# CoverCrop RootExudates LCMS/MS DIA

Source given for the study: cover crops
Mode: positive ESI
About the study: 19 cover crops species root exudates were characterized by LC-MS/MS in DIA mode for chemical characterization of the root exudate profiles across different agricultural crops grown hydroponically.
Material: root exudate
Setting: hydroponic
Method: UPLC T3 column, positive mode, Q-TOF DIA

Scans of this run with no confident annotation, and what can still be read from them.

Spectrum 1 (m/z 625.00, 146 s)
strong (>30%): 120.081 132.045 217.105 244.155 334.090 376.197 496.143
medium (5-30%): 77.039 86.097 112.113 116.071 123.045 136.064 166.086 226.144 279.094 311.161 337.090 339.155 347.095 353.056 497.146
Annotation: Reads as inorganic or metal-containing ion. This scan alone may not settle the call.

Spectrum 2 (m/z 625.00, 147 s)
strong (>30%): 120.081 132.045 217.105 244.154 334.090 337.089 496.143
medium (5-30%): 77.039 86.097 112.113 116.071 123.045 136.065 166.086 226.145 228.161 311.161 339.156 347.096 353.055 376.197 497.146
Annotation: Reads as inorganic or metal-containing ion. This scan alone may not settle the call.

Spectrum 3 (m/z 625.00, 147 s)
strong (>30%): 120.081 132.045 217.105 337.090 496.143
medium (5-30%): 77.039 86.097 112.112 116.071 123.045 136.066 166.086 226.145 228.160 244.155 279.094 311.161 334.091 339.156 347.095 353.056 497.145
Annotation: Reads as inorganic or metal-containing ion. This scan alone may not settle the call.

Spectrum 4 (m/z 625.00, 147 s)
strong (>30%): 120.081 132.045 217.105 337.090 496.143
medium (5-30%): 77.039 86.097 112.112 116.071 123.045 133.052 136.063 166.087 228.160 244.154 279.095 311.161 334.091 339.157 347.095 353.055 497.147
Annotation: Reads as inorganic or metal-containing ion. This scan alone may not settle the call.

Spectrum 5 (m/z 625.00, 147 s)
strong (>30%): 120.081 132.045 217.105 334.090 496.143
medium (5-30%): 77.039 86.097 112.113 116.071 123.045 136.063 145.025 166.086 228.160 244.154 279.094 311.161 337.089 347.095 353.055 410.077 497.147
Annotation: Reads as inorganic or metal-containing ion. This scan alone may not settle the call.

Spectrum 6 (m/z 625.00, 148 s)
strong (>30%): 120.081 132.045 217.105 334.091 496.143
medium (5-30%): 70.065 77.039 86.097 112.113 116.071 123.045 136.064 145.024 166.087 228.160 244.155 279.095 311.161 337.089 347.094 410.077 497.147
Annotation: Reads as inorganic or metal-containing ion. This scan alone may not settle the call.

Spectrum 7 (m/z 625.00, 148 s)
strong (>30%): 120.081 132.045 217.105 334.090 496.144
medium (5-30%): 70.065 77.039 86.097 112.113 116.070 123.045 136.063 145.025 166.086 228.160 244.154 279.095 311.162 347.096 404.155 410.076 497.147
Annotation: Reads as inorganic or metal-containing ion. This scan alone may not settle the call.

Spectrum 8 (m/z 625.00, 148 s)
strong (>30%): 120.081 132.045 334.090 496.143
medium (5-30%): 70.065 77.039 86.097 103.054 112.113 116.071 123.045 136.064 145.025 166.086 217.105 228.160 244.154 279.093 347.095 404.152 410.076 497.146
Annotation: Reads as inorganic or metal-containing ion. This scan alone may not settle the call.

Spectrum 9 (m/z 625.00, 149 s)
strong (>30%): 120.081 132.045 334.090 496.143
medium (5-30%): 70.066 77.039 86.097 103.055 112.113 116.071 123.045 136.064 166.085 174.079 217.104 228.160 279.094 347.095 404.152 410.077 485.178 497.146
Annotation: Reads as inorganic or metal-containing ion. This scan alone may not settle the call.

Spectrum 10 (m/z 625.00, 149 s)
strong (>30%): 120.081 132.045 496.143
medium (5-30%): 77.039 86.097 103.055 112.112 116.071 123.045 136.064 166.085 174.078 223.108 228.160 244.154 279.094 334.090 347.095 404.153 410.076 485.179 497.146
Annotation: Reads as inorganic or metal-containing ion. This scan alone may not settle the call.

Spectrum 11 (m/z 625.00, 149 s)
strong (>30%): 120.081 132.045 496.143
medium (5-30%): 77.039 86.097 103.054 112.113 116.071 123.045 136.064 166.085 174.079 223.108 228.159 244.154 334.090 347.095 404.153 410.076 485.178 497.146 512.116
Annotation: Reads as inorganic or metal-containing ion. This scan alone may not settle the call.

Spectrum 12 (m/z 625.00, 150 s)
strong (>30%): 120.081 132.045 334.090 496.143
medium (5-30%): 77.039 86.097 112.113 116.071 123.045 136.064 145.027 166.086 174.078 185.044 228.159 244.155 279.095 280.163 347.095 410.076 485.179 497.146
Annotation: Reads as inorganic or metal-containing ion. This scan alone may not settle the call.

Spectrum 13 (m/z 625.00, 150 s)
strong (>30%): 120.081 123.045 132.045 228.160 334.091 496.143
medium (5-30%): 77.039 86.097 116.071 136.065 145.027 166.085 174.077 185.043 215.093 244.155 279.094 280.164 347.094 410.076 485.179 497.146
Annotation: Reads as inorganic or metal-containing ion. This scan alone may not settle the call.

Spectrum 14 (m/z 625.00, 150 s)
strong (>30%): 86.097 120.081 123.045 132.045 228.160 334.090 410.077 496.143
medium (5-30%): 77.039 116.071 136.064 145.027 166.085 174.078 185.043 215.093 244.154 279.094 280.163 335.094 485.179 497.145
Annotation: Reads as inorganic or metal-containing ion. This scan alone may not settle the call.

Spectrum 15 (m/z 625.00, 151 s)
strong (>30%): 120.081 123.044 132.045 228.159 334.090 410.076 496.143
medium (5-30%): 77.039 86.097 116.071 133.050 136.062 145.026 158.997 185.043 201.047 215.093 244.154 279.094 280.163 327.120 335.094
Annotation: Reads as inorganic or metal-containing ion. This scan alone may not settle the call.

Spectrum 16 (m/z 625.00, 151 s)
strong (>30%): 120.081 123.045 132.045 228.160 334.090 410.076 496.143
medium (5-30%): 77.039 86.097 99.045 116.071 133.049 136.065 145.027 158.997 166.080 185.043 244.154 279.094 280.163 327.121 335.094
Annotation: Reads as inorganic or metal-containing ion. This scan alone may not settle the call.

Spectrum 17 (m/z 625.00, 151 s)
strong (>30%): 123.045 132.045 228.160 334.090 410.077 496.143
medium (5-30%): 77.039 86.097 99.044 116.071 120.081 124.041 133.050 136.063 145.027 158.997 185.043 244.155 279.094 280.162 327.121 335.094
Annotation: Reads as inorganic or metal-containing ion. This scan alone may not settle the call.

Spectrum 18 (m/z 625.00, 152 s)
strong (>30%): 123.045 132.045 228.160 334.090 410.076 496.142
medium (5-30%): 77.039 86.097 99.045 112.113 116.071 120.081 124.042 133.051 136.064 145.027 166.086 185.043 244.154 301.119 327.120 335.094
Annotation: Reads as inorganic or metal-containing ion. This scan alone may not settle the call.

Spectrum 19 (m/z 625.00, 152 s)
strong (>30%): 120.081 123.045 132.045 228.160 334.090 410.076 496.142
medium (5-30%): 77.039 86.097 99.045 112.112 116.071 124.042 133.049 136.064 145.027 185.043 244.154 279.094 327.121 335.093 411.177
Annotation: Reads as inorganic or metal-containing ion. This scan alone may not settle the call.

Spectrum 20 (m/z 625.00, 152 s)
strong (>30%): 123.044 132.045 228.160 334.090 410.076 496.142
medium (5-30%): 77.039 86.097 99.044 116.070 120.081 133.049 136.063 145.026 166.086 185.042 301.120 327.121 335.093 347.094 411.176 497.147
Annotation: Reads as inorganic or metal-containing ion. This scan alone may not settle the call.

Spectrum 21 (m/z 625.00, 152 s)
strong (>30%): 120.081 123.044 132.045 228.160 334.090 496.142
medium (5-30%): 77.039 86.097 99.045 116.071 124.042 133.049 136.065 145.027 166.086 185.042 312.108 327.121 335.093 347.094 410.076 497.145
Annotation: Reads as inorganic or metal-containing ion. This scan alone may not settle the call.

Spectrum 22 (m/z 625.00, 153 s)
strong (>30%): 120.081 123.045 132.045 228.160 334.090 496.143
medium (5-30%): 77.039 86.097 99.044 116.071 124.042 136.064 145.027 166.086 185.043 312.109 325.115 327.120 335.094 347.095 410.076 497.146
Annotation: Reads as inorganic or metal-containing ion. This scan alone may not settle the call.
